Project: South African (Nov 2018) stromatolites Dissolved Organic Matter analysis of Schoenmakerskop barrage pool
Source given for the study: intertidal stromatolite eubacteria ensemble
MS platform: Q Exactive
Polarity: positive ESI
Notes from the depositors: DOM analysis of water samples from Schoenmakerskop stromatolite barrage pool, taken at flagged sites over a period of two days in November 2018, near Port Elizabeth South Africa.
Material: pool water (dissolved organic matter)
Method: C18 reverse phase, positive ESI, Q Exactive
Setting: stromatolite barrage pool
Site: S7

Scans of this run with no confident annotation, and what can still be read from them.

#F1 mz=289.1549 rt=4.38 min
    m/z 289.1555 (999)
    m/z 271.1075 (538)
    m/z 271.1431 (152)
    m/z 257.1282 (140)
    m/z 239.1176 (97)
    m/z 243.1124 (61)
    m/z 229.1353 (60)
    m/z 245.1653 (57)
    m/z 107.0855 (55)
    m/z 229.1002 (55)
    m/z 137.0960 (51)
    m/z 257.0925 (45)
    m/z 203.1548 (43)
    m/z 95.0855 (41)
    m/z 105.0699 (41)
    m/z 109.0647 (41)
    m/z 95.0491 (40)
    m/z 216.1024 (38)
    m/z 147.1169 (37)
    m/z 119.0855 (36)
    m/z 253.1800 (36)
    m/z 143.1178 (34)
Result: Tentative composition C16H21N2O3+. This ion alone may not settle the call.

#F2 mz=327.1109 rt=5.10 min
    m/z 191.1025 (999) C7H15N2O4+
    m/z 277.0738 (815) C14H14ClN2O2+
    m/z 259.1652 (589)
    m/z 309.0995 (320) C15H18ClN2O3+
    m/z 88.0768 (287)
    m/z 116.0705 (207) C5H10NO2+
    m/z 225.0425 (196) C10H10ClN2O2+
    m/z 295.0842 (193) C14H16ClN2O3+
    m/z 158.0812 (171) C7H12NO3+
    m/z 242.1049 (153) C14H14N2O2+•
    m/z 241.1543 (138)
    m/z 130.0863 (126) C6H12NO2+
    m/z 179.0938 (88) C7H16ClN2O+
    m/z 163.1079 (87) C6H15N2O3+
    m/z 214.1099 (85)
    m/z 128.0705 (81) C6H10NO2+
    m/z 88.0404 (71)
    m/z 84.0819 (64)
    m/z 249.0783 (59) C13H14ClN2O+
    m/z 213.1035 (58) C12H18ClO+
    m/z 241.0977 (57) C14H13N2O2+
    m/z 109.0648 (44) C7H9O+
Result: Likely formula C15H19ClN2O4 ([M+H]+, ion C15H20ClN2O4+). A better scan would help confirm this.

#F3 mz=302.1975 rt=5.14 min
    m/z 150.0774 (999)
    m/z 267.1590 (766) C15H23O4+
    m/z 209.1172 (576) C12H17O3+
    m/z 302.1995 (477) C15H28NO5+ precursor
    m/z 249.1486 (244) C15H21O3+
    m/z 167.1066 (192) C10H15O2+
    m/z 162.0774 (161)
    m/z 93.0699 (134) C7H9+
    m/z 107.0855 (126) C8H11+
    m/z 284.1876 (99)
    m/z 231.1379 (83) C15H19O2+
    m/z 191.1065 (79) C12H15O2+
    m/z 149.0962 (73) C10H13O+
    m/z 267.1246 (70)
    m/z 189.1273 (64) C13H17O+
    m/z 121.1011 (61)
    m/z 99.0440 (57) C5H7O2+
    m/z 207.1380 (53) C13H19O2+
    m/z 185.1170 (52) C10H17O3+
    m/z 123.0804 (51)
    m/z 109.0647 (45) C7H9O+
    m/z 139.1116 (44) C9H15O+
Result: Tentative composition C15H28NO5+. A better scan would help confirm this.
